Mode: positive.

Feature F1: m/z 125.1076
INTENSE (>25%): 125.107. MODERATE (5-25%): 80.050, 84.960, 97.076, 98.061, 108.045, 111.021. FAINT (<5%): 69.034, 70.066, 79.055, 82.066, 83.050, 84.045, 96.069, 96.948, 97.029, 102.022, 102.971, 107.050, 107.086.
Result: Losses from the precursor: C2H4 to 97.076, C2H7N to 80.050. Composition C7H13N2+; not identified further. May be an in-source fragment. Retention time: 296 s.

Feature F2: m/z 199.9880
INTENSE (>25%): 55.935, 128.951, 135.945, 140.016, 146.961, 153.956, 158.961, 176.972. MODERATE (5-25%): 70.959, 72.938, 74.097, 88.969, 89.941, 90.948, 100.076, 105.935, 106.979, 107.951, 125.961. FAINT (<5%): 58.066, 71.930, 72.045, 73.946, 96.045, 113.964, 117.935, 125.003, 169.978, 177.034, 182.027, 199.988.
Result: Likely inorganic or metal-containing ion. Retention time: 292 s.

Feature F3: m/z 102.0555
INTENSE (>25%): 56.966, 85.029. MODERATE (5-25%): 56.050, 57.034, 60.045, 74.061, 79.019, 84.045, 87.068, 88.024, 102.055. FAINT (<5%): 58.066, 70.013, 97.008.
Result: Losses from the precursor: NH3 to 85.029, C2H2O to 60.045, CH3NO to 57.034. C4H8NO2+; most likely C4H7NO2 as [M+H]+. No structure assigned. Retention time: 294 s.
Candidates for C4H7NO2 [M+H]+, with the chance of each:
Acetoacetamide, CC(=O)CC(N)=O 0.27
none of these 0.73

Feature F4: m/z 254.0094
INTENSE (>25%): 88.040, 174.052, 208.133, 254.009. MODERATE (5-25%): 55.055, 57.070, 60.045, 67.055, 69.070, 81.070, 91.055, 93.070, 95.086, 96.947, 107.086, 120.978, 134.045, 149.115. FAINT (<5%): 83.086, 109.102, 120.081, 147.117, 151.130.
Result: Losses from the precursor: SO3 to 174.052. Likely Paracetamol sulfate, CC(=O)Nc1ccc(OS(=O)(=O)O)cc1 (C8H9NO5S, [M+Na]+). Retention time: 295 s.
Candidates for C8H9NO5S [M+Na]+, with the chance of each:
Paracetamol sulfate, CC(=O)Nc1ccc(OS(=O)(=O)O)cc1 0.82
none of these 0.18

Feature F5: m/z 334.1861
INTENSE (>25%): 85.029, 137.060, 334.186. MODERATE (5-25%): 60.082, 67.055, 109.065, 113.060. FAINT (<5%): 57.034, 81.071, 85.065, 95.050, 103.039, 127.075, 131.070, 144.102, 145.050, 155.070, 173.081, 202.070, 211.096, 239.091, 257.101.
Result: Tentatively the lipid CAR 8:1;O3 (C15H27NO7, [M+H]+). Retention time: 289 s.

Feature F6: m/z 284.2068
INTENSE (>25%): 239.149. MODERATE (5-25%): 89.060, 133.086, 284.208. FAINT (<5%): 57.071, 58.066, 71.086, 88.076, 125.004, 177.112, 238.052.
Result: Composition C12H30NO6+; not identified further. Retention time: 297 s.

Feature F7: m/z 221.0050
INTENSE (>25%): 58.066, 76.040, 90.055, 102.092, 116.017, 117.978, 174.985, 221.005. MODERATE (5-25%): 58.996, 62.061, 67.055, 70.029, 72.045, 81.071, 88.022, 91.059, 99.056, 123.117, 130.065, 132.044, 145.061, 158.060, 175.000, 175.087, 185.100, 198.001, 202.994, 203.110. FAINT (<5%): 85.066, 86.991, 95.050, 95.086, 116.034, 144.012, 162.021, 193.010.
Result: Losses from the precursor: CH2O2 to 175.000. Tentative composition C6H9N2O3S2+. Retention time: 291 s.
Candidates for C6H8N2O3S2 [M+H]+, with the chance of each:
O=C(O)CNC(=O)C1CSC(=S)N1 0.26
none of these 0.74

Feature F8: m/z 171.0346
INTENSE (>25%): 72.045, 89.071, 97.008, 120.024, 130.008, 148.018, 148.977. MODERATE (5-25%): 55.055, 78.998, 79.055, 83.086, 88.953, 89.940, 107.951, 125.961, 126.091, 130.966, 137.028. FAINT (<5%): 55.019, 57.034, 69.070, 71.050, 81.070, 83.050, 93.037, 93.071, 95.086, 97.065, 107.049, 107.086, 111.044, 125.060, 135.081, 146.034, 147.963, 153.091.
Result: No annotation. Retention time: 291 s.

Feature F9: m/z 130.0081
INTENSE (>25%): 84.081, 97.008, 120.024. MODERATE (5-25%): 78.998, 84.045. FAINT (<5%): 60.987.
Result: Likely aluminium adduct ion: AlC3H5NO3+. Retention time: 289 s.

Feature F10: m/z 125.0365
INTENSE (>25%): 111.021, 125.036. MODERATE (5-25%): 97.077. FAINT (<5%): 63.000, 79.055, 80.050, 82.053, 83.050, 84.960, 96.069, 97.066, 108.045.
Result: [M+H]+ of C3H9O3P; best candidate, uncertain: Dimethyl methylphosphonate, COP(C)(=O)OC. Retention time: 290 s.
Candidates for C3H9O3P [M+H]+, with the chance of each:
Dimethyl methylphosphonate, COP(C)(=O)OC 0.61
none of these 0.39

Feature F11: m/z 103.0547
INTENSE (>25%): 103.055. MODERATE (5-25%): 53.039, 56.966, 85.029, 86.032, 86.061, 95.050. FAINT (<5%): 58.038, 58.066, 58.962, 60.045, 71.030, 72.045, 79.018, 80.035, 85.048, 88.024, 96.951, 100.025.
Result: Losses from the precursor: CH4O to 71.030. Retention time: 288 s.

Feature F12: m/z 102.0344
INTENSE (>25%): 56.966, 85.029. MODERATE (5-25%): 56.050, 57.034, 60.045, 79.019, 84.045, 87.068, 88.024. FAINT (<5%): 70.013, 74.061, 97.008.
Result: Not annotated. Retention time: 289 s.

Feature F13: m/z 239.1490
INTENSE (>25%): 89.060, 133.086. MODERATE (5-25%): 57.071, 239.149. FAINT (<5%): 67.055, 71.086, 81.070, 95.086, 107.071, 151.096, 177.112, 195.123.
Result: Likely pentaethylene glycol, OCCOCCOCCOCCOCCO (C10H22O6, [M+H]+). Retention time: 297 s.
Candidates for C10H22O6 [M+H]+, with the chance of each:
pentaethylene glycol, OCCOCCOCCOCCOCCO 0.88
none of these 0.12

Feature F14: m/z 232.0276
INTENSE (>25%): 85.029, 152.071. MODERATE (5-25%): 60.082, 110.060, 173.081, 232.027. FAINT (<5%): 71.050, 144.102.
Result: Losses from the precursor: SO3 to 152.071. Likely Paracetamol sulfate, CC(=O)Nc1ccc(OS(=O)(=O)O)cc1 (C8H9NO5S, [M+H]+). Retention time: 294 s.
Candidates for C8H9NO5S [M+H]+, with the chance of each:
Paracetamol sulfate, CC(=O)Nc1ccc(OS(=O)(=O)O)cc1 0.79
none of these 0.21

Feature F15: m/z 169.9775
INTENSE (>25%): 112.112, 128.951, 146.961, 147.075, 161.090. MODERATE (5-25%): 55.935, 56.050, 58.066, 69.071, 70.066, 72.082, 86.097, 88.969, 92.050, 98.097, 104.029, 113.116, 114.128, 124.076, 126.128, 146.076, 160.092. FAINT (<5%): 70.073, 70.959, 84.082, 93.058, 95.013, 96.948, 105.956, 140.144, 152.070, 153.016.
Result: Likely iron adduct ion: FeC4H6N2O2+. This scan alone may not settle the call. Retention time: 292 s.

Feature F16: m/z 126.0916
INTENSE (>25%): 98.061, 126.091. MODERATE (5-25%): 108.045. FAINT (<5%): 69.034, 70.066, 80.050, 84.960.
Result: Losses from the precursor: C2H4 to 98.061. Tentative composition C7H12NO+. May be an in-source fragment. Retention time: 295 s.

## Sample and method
Organism: Homo sapiens
Study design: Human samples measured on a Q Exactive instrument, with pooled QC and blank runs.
Sample: method: Q Exactive
Project: data grenoble-08-06-2020-blabla
Repository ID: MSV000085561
